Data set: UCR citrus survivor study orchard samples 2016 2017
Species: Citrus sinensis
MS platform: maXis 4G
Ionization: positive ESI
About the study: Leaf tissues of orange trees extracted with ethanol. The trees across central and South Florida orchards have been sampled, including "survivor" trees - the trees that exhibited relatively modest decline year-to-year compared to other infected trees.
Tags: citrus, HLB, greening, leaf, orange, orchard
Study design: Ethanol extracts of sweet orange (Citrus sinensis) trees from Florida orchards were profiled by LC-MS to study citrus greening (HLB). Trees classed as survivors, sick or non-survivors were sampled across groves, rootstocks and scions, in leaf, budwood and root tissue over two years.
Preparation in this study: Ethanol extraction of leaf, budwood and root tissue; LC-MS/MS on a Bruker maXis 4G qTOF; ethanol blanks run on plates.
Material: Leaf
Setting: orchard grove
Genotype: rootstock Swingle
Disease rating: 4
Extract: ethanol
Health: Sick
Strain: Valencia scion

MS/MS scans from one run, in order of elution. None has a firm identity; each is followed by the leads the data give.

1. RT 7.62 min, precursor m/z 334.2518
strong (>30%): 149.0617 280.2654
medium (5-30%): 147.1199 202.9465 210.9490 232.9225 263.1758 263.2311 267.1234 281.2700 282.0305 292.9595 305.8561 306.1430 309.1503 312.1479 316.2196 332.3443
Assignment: No formula scored well. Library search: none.

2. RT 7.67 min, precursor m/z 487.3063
strong (>30%): 153.0547 [C8H9O3+] 487.3067 [C29H43O6+ precursor]
medium (5-30%): 189.1662 257.2309 427.2844 [C27H39O4+ loss of C2H4O2]
weak (<5%): 126.0987 147.1156 154.0611 159.1157 201.1598 205.0871 [C12H13O3+] 275.2364 313.2741 [C19H37O3+] 341.2067 355.2304 409.2631 418.8827 442.1845
Assignment: Ion C29H43O6+, likely [M+H]+ of C29H42O6; structure open. (p = 0.75).
Possible structures for C29H42O6 [M+H]+ (probability): Sesquicillin E, C=C1CCC2C(C)(CCC=C(C)CO)C(OC(C)=O)CCC2(C)C1Cc1c(O)c(C)c(C)oc1=O 0.19 | C=C1CCC2C(C)(CCC=C(C)CO)C(OC(C)=O)CCC2(C)C1CC1C(=O)OC(C)=C(C)C1=O 0.10 | C=C(C)C(O)CCC1(C)C(OC(C)=O)CCC2(C)C(CC3C(=O)OC(C)=C(C)C3=O)C(=C)CCC12 0.08 | Sesquicillin D, C=C(C)C(O)CCC1(C)C(OC(C)=O)CCC2(C)C(Cc3c(O)c(C)c(C)oc3=O)C(=C)CCC12 0.06 | none of these 0.57

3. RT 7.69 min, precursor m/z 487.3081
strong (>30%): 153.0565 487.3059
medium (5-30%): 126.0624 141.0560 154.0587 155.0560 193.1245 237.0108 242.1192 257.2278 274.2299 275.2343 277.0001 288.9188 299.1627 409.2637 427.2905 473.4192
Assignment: The ion is C29H43O6+. This scan alone may not settle the call.

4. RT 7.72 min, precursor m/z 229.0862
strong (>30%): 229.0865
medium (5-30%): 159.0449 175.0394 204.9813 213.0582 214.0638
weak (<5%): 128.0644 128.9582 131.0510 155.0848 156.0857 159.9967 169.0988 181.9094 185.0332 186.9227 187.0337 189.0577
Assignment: The ion is C14H13O3+.

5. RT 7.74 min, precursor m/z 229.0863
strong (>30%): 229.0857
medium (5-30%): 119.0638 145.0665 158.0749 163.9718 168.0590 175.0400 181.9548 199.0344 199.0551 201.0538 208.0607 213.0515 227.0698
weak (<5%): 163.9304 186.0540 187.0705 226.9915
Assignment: Tentative composition C14H13O3+.

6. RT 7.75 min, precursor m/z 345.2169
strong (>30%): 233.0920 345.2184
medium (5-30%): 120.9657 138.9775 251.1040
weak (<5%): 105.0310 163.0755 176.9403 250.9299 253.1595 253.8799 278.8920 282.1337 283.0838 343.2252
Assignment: [M+Na]+ of C16H35O4P; best candidate, uncertain: Bis(2-ethylhexyl) phosphate, CCCCC(CC)COP(=O)(O)OCC(CC)CCCC.

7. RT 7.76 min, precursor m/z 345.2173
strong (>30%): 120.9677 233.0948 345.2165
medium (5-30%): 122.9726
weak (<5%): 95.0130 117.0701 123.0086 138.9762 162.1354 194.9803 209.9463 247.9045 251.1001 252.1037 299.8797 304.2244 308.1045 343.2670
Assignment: The ion is C16H35NaO4P+. This scan alone may not settle the call.

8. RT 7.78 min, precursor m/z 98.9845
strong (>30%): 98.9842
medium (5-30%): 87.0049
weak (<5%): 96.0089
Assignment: Tentative composition H4O4P+. May be an in-source fragment.

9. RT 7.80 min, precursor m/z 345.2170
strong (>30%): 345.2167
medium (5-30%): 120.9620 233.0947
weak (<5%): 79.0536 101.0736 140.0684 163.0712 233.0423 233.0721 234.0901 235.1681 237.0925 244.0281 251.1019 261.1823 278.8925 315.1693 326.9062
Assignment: Tentative composition C16H35NaO4P+. This scan alone may not settle the call.

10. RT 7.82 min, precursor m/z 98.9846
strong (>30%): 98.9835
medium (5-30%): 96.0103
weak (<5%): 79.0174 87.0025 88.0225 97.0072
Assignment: Tentative composition H4O4P+. May be an in-source fragment.

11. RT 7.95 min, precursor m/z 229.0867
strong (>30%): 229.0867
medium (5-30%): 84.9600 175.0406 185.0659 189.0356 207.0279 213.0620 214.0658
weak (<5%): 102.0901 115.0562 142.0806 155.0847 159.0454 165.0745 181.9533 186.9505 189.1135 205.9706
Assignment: The ion is C14H13O3+. This scan alone may not settle the call.

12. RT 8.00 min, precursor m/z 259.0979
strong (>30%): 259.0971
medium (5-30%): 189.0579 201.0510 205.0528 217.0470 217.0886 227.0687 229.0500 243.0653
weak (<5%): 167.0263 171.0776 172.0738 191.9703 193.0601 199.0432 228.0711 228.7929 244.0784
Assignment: The ion is C15H15O4+. This scan alone may not settle the call.

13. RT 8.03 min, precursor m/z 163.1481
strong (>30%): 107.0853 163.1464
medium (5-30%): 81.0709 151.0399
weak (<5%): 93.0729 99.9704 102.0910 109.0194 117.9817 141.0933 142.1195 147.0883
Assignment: Mass differences fit C4H8 to 107.0853. By mass alone: 107.0853 C8H11+. No formula scored well. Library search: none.

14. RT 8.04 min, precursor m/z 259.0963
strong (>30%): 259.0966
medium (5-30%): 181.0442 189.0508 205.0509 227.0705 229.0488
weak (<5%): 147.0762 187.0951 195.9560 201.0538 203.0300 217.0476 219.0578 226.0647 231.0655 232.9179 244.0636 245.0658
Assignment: The ion is C15H15O4+.

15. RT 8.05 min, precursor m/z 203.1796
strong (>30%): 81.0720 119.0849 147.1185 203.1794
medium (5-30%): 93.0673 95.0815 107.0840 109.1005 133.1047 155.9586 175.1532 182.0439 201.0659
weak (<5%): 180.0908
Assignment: The ion is C15H23+.

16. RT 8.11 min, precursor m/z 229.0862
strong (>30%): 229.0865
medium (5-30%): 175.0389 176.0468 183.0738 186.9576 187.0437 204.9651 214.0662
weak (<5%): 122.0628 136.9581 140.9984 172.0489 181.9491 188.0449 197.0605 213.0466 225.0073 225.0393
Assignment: The ion is C14H13O3+.

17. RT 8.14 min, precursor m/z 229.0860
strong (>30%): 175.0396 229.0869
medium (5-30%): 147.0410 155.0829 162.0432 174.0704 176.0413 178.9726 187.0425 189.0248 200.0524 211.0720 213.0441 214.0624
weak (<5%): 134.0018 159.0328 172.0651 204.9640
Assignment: The ion is C14H13O3+.

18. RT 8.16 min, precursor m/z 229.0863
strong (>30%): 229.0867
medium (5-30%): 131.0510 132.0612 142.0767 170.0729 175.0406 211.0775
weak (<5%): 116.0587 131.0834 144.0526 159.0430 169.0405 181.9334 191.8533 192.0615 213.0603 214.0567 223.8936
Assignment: Tentative composition C14H13O3+.

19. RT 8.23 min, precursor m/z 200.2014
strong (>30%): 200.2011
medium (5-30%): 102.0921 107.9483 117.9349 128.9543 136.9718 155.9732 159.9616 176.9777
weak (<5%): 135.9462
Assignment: Tentative composition C12H26NO+. This scan alone may not settle the call.

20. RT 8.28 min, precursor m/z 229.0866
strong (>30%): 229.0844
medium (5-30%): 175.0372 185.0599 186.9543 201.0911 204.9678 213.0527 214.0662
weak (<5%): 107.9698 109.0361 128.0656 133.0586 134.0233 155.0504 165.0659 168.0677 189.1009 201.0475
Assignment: Mass differences fit CO to 201.0911. No formula scored well. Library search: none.

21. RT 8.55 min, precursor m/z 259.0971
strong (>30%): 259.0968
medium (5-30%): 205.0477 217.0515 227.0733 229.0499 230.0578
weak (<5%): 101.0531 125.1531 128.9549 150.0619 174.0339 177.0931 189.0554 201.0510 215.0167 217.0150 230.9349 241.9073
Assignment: Ion C15H15O4+, likely [M+H]+ of C15H14O4; structure open.

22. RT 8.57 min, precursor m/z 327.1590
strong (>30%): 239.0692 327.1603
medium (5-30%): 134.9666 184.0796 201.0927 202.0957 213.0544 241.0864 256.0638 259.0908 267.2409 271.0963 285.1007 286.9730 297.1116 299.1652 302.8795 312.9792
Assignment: Tentative composition C20H23O4+.

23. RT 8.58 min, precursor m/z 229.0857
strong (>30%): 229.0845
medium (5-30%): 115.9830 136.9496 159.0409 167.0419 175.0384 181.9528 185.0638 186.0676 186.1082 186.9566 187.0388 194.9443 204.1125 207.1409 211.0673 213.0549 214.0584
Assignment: Mass differences fit C3H6 to 187.0388. No formula scored well. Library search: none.

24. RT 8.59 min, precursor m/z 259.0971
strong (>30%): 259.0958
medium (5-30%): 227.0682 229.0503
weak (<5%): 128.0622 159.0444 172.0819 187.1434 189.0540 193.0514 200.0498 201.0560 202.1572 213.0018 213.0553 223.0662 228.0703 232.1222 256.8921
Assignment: Tentatively Xanthoxyletin, COc1c2c(cc3oc(=O)ccc13)OC(C)(C)C=C2 or a related isomer (C15H14O4, [M+H]+).

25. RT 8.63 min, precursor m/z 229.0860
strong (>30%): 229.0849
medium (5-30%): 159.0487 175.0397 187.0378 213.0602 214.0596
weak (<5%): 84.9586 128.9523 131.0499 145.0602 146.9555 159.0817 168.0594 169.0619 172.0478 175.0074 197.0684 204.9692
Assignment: Ion C14H13O3+, likely [M+H]+ of C14H12O3; structure open.
